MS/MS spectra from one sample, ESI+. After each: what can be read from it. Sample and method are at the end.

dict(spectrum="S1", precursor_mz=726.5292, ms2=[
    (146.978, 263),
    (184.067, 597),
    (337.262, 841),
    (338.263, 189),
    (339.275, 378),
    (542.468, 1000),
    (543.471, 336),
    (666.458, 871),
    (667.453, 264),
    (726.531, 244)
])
Losses from the precursor: C3H9N to 667.453. No confident formula. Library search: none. Retention 657 s.

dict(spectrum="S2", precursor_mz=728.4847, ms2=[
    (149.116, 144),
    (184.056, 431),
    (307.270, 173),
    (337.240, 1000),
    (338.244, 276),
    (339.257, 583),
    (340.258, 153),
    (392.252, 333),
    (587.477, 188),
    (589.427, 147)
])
Small ions: 149.116 C7H17O3+. No confident formula. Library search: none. Retention 625 s.

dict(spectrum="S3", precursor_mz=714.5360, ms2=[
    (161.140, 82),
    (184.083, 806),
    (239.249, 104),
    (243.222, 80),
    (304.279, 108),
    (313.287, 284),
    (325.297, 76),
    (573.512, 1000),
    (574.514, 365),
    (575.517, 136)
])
Small ions: 161.140 C6H17N4O+. No confident formula. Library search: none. Retention 713 s.

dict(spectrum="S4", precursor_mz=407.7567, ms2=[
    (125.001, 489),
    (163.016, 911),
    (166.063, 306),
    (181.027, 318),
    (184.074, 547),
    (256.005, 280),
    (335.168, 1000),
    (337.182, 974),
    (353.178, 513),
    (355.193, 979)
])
No confident formula. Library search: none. Retention 987 s.

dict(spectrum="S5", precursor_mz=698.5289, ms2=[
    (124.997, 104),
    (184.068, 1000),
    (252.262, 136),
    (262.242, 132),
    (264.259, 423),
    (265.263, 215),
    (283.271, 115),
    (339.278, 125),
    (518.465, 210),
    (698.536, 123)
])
Losses from the precursor: C6H12O6 to 518.465. No confident formula. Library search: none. Retention 665 s.

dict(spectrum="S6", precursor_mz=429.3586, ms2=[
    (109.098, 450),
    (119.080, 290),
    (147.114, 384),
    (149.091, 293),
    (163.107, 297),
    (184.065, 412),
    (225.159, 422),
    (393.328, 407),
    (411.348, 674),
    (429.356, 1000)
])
Losses from the precursor: H2O to 411.348. Small ions: 163.107 C6H15N2O3+, 149.091 C5H13N2O3+, 119.080 C4H11N2O2+. No confident formula. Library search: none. Retention 632 s.

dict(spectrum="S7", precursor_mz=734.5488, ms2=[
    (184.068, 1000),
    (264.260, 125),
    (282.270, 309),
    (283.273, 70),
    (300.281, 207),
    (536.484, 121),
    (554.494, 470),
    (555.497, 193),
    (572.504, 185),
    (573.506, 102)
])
Best ion formula, uncertain: C43H77NO6P+. This scan alone may not settle the call. Much of the strong signal is not assigned to this ion. Retention 632 s.

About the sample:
Species: Homo sapiens
Mass spectrometer: maXis
Study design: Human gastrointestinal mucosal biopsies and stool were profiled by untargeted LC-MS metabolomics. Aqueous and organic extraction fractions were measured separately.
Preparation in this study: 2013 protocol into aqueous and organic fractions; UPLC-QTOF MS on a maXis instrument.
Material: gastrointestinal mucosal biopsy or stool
Method: organic extract, maXis
Data set: Human dataset
